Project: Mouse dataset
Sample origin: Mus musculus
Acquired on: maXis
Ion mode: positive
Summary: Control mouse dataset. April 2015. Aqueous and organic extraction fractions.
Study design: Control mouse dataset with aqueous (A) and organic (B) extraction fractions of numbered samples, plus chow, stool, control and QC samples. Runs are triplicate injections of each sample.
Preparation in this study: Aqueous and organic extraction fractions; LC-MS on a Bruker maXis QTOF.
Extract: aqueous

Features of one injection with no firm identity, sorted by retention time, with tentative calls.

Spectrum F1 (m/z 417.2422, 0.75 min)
large (> 20 %): [417.2438 [precursor] 175.1178 [C6H15N4O2+] 158.0907]
small (≤ 20 %): [271.1753 [C12H23N4O3+] 173.1270 [C8H17N2O2+] 156.1141 215.1368 197.1279 [C10H17N2O2+] 399.2343 [C17H31N6O5+ (loss of H2O)] 226.1221 129.0662 [C5H9N2O2+] 171.1130 [C8H15N2O2+] 120.0780 116.0720 187.1072 [C8H15N2O3+] 185.0995 130.0979 225.1202 129.0996 387.2341 [C16H31N6O5+ (loss of CH2O)] 155.1184 159.0920]
Result: C17H33N6O6+; most likely C17H32N6O6 as [M+H]+. No structure assigned. A better scan would help confirm this.

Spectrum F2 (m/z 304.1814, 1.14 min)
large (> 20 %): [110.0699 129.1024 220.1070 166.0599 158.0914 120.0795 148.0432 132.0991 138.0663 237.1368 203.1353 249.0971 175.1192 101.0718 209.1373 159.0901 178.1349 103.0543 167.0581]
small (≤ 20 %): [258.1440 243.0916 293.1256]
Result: Fragments with one fitting formula: 103.0543 C8H7+.

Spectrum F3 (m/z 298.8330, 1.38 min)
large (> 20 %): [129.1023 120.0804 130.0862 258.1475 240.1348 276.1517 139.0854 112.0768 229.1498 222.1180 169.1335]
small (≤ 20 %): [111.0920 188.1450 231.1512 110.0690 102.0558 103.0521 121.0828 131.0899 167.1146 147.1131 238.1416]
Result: No annotation.
